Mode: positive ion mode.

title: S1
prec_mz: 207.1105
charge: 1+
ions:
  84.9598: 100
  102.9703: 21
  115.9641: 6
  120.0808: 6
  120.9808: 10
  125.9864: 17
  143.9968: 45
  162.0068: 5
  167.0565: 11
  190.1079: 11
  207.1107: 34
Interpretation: Tentative composition C9H16N2NaO2+. This ion alone may not settle the call. Much of the strong signal is not assigned to this ion. Elutes at 307 s.

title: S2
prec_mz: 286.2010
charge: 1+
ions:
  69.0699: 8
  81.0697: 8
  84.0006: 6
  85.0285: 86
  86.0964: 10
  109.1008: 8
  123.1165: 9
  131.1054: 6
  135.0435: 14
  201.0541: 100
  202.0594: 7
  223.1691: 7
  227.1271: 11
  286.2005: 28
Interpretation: The ion is C15H28NO4+. Class: Fatty Acyls. A better scan would help confirm this. Elutes at 317 s.
Annotated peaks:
- 69.0699 = C5H9+
- 81.0697 = C6H9+
- 85.0285 = C4H5O2+
- 86.0964 = C5H12N+
- 109.1008 = C8H13+
- 123.1165 = C9H15+
- 135.0435 = C8H7O2+
- 223.1691 = C14H23O2+ (CH5NO2 lost)
- 227.1271 = C12H19O4+ (C3H9N lost)
- 286.2005 = C15H28NO4+ (precursor)

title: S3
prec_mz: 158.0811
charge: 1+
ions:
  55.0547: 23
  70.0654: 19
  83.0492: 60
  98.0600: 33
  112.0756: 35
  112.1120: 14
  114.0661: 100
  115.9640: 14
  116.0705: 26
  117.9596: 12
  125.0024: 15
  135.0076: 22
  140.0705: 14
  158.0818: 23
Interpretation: Ion C7H12NO3+, likely [M+H]+ of C7H11NO3; structure open. Elutes at 332 s.

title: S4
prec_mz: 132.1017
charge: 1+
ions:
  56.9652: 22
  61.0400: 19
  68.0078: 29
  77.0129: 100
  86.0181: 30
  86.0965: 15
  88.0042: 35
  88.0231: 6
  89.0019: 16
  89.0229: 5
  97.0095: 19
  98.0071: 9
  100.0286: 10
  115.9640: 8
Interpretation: Ion C6H14NO2+, likely [M+H]+ of C6H13NO2; structure open. Much of the strong signal is not assigned to this ion. Elutes at 338 s.

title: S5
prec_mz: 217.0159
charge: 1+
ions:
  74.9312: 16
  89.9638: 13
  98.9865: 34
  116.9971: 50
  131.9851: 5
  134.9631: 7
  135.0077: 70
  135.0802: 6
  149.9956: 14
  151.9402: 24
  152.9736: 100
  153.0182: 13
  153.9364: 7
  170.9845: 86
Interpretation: Likely inorganic or metal-containing ion. Elutes at 321 s.

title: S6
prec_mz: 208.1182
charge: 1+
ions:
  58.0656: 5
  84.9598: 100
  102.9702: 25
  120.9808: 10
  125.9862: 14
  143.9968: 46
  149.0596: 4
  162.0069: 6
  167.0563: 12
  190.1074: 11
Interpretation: Losses from the precursor: H2O to 190.1074. Elutes at 338 s.

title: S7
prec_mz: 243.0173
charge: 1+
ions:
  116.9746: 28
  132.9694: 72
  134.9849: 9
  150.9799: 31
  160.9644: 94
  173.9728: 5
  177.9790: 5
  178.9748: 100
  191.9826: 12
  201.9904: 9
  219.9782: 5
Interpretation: Likely inorganic or metal-containing ion. Elutes at 344 s.

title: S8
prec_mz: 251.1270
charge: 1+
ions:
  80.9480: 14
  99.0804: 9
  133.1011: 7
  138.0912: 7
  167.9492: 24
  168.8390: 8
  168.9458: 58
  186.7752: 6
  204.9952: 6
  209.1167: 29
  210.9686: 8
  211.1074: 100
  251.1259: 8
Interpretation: Tentative composition C14H19O4+. A better scan would help confirm this. Much of the strong signal is not assigned to this ion. Elutes at 339 s.

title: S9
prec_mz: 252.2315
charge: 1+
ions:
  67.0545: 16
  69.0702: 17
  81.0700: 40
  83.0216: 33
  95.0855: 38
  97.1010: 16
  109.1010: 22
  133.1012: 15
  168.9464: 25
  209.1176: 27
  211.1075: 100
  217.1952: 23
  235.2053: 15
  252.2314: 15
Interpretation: Tentative composition C16H30NO+. A better scan would help confirm this. Elutes at 316 s.
Annotated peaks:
- 67.0545 = C5H7+
- 69.0702 = C5H9+
- 81.0700 = C6H9+
- 95.0855 = C7H11+
- 97.1010 = C7H13+
- 109.1010 = C8H13+
- 133.1012 = C10H13+
- 217.1952 = C16H25+ (H2O + NH3 lost)
- 235.2053 = C16H27O+ (NH3 lost)
- 252.2314 = C16H30NO+ (precursor)

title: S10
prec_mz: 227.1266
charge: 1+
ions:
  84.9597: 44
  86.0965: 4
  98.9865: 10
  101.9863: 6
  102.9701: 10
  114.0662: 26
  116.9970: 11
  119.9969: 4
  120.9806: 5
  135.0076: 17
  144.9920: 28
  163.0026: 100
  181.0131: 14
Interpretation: Tentative composition C12H19O4+. This spectrum alone may not be enough to confirm it. Much of the strong signal is not assigned to this ion. Elutes at 309 s.

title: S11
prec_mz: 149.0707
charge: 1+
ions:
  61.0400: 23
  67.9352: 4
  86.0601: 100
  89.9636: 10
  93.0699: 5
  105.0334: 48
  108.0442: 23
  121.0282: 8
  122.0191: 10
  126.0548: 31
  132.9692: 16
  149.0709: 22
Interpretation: Tentative composition C8H9N2O+. Elutes at 324 s.

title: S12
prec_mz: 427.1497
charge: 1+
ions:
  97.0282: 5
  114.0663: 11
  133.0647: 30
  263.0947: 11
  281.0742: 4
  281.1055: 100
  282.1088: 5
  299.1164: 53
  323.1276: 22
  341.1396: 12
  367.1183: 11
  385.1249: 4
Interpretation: Formula candidates: C22H23N2O7+ (score 0.74, explains 78%). If right, neutral C22H22N2O7, [M+H]+. If C22H23N2O7+: peaks explained: 367.1183 C21H19O6+, 341.1396 C20H21O5+, 323.1276 C20H19O4+, 299.1164 C20H15N2O+, 133.0647 C9H9O+, 97.0282 C5H5O2+. Elutes at 311 s.

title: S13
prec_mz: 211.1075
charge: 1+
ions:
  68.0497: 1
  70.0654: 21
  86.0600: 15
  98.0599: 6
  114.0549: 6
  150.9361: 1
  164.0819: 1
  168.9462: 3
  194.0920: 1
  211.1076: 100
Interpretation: Tentatively Cyclic-Pro-hyp, O=C1C2CC(O)CN2C(=O)C2CCCN12 or a related isomer (C10H14N2O3, [M+H]+). Class: Carboxylic acids and derivatives. Elutes at 328 s.
Structure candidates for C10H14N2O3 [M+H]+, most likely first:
- Cyclic-Pro-hyp, O=C1C2CC(O)CN2C(=O)C2CCCN12 61%
- something else 39%
Annotated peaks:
- 68.0497 = C4H6N+
- 70.0654 = C4H8N+
- 86.0600 = C4H8NO+
- 98.0599 = C5H8NO+
- 114.0549 = C5H8NO2+ (C5H7NO lost)
- 211.1076 = C10H15N2O3+ (precursor)

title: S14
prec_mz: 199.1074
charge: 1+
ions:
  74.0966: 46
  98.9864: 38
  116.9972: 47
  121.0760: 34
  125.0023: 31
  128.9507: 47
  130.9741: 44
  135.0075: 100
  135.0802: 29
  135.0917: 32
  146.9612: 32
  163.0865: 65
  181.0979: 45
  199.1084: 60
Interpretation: Tentative composition C9H15N2O3+. A better scan would help confirm this. Much of the strong signal is not assigned to this ion. Elutes at 321 s.

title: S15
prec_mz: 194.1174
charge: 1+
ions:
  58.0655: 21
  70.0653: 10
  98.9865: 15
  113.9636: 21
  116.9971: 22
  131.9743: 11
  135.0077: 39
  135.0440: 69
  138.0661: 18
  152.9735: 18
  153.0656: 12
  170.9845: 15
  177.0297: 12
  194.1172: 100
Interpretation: The ion is C11H16NO2+. Elutes at 317 s.

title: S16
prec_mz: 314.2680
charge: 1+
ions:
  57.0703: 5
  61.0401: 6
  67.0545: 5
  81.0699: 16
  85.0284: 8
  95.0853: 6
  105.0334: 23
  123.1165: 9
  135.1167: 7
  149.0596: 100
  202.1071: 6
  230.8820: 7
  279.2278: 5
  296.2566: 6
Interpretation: The ion is C18H36NO3+. Elutes at 321 s.

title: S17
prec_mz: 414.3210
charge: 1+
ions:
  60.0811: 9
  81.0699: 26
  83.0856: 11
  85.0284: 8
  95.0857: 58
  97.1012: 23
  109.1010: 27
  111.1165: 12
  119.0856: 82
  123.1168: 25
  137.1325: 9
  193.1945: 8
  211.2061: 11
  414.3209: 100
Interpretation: The ion is C23H44NO5+. Elutes at 337 s.
Annotated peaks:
- 60.0811 = C3H10N+
- 81.0699 = C6H9+
- 83.0856 = C6H11+
- 85.0284 = C4H5O2+
- 95.0857 = C7H11+
- 97.1012 = C7H13+
- 109.1010 = C8H13+
- 111.1165 = C8H15+
- 119.0856 = C9H11+
- 123.1168 = C9H15+
- 137.1325 = C10H17+
- 193.1945 = C14H25+
- 211.2061 = C14H27O+
- 414.3209 = C23H44NO5+ (precursor)

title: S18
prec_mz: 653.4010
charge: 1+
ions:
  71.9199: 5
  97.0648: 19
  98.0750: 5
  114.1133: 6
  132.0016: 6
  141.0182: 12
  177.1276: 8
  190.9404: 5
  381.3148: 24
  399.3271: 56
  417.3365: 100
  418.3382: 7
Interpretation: Low-mass fragments fit 97.0648 C6H9O+. Formula candidates: C34H57N2O10+ (score 0.15, explains 76%). Elutes at 325 s.

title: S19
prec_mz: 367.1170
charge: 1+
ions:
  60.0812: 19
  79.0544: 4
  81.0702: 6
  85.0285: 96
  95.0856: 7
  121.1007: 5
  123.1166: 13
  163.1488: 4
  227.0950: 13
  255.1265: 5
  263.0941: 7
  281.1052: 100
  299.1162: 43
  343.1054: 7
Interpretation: Low-mass fragments fit 123.1166 C9H15+, 95.0856 C7H11+, 85.0285 C4H5O2+, 81.0702 C6H9+, 60.0812 C3H10N+. Commonly read as 85.0285 (the acylcarnitine marker), though other structures fit. Formula candidates: C13H23N2O8S+ (score 0.48, explains 91%). Elutes at 311 s.

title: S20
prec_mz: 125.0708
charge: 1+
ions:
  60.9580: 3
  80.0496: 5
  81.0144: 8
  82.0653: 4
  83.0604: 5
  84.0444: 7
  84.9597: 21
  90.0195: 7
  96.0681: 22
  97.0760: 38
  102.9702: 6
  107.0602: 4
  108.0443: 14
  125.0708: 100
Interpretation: Ion C6H9N2O+, likely [M+H]+ of C6H8N2O; structure open. Elutes at 335 s.
Annotated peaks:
- 80.0496 = C5H6N+ (CH3NO lost)
- 82.0653 = C5H8N+ (HNCO lost)
- 83.0604 = C4H7N2+ (C2H2O lost)
- 84.0444 = C4H6NO+ (C2H3N lost)
- 97.0760 = C5H9N2+ (CO lost)
- 107.0602 = C6H7N2+ (H2O lost)
- 108.0443 = C6H6NO+ (NH3 lost)
- 125.0708 = C6H9N2O+ (precursor)

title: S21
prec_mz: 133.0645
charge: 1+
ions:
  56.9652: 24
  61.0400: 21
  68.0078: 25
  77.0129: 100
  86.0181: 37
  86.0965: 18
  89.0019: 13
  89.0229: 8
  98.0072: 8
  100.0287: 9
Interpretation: Low-mass fragments fit 86.0965 C5H12N+. Commonly read as 86.0965 (leucine or isoleucine immonium), though other structures fit. Elutes at 322 s.

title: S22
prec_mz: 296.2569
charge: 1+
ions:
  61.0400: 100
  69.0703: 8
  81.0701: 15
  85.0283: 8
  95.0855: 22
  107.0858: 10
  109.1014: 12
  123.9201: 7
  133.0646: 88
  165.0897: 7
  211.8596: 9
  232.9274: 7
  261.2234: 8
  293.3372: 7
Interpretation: Tentative composition C18H34NO2+. This ion alone may not settle the call. Elutes at 325 s.
Annotated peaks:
- 69.0703 = C5H9+
- 81.0701 = C6H9+
- 85.0283 = C4H5O2+
- 95.0855 = C7H11+
- 107.0858 = C8H11+
- 109.1014 = C8H13+
- 133.0646 = C9H9O+

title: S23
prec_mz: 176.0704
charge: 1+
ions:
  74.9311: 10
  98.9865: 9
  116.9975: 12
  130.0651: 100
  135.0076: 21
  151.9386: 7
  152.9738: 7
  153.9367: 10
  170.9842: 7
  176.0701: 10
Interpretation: Likely Indole-3-acetic acid, O=C(O)Cc1c[nH]c2ccccc12 (C10H9NO2, [M+H]+). Class: Indoles and derivatives. Elutes at 336 s.
Structure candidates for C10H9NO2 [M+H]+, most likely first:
- Indole-3-acetic acid, O=C(O)Cc1c[nH]c2ccccc12 78%
- something else 22%
Annotated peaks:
- 130.0651 = C9H8N+ indolylmethyl (quinolinium)
- 176.0701 = C10H10NO2+ (precursor)

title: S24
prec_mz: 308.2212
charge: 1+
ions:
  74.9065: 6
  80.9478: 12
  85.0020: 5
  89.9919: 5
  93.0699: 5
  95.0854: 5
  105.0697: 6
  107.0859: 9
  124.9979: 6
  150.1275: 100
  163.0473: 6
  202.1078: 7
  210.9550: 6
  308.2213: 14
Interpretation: Tentative composition C18H30NO3+. Elutes at 312 s.
Structure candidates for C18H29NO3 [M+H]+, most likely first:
- CCN(C1=CC=CC(C)C1(C)C(=O)O)C1CCC(C)(O)CC1 13%
- CC1(C)C2CC=C(C(OCO)C(=O)NC3CCCCC3)C1C2 7%
- CC1(C)C2CCC1(C)C1OC3N(OC4CCCCC43CO)C21 6%
- CCOC1CC(NC(C)CC(O)c2ccco2)C12CCCC2 5%
- CC(=O)C(C(=O)N1CC2CC3(CC3)CC2C1CO)C(C)(C)C 4%
- something else 65%
Annotated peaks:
- 93.0699 = C7H9+
- 95.0854 = C7H11+
- 105.0697 = C8H9+
- 107.0859 = C8H11+
- 150.1275 = C10H16N+
- 308.2213 = C18H30NO3+ (precursor)

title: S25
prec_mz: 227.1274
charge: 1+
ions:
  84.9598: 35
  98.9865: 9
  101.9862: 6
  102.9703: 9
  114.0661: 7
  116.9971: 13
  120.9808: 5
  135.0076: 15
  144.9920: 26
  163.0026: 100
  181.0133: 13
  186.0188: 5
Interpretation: Tentative composition C12H19O4+. This spectrum alone may not be enough to confirm it. Much of the strong signal is not assigned to this ion. Elutes at 340 s.

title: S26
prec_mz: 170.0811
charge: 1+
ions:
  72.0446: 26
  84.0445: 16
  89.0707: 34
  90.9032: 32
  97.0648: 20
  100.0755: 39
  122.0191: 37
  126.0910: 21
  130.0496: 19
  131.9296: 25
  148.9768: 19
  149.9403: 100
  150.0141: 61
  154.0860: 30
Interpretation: Tentative composition C8H12NO3+. This ion alone may not settle the call. Much of the strong signal is not assigned to this ion. Elutes at 335 s.

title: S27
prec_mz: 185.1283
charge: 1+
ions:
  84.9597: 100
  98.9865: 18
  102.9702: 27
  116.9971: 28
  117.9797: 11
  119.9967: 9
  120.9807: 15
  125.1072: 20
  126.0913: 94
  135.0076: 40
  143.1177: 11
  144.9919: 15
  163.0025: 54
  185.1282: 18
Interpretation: Ion C9H17N2O2+, likely [M+H]+ of C9H16N2O2; structure open. Much of the strong signal is not assigned to this ion. Elutes at 316 s.

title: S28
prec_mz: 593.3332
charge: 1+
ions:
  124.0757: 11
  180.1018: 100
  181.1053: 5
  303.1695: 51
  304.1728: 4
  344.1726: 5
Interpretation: Tentatively Urobilinogen, CCC1=C(C)C(Cc2[nH]c(Cc3[nH]c(CC4NC(=O)C(C)=C4CC)c(C)c3CCC(=O)O)c(CCC(=O)O)c2C)NC1=O (C33H44N4O6, [M+H]+). Class: Tetrapyrroles and derivatives. Elutes at 306 s.
Structure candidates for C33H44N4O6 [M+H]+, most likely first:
- Urobilinogen, CCC1=C(C)C(Cc2[nH]c(Cc3[nH]c(CC4NC(=O)C(C)=C4CC)c(C)c3CCC(=O)O)c(CCC(=O)O)c2C)NC1=O 70%
- CCC1=C(C)C(Cc2[nH]c(Cc3[nH]c(CC4NC(=O)C(CC)=C4C)c(C)c3CCC(=O)O)c(CCC(=O)O)c2C)NC1=O 6%
- something else 24%
Annotated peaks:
- 124.0757 = C7H10NO+
- 180.1018 = C10H14NO2+
- 303.1695 = C17H23N2O3+

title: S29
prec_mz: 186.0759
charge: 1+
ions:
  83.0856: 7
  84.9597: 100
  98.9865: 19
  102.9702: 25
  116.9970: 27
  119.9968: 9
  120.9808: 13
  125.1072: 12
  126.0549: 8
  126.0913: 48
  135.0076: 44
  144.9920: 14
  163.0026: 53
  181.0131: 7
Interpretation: The ion is C8H12NO4+. This ion alone may not settle the call. Much of the strong signal is not assigned to this ion. Elutes at 324 s.

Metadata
Organism or sample type: Homo sapiens
Instrument: Q Exactive
Study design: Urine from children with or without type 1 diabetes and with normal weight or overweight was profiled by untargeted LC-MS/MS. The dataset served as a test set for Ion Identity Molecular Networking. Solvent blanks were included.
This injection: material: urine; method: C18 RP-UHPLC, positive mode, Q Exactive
Data set: IIN - Seed Urine Data
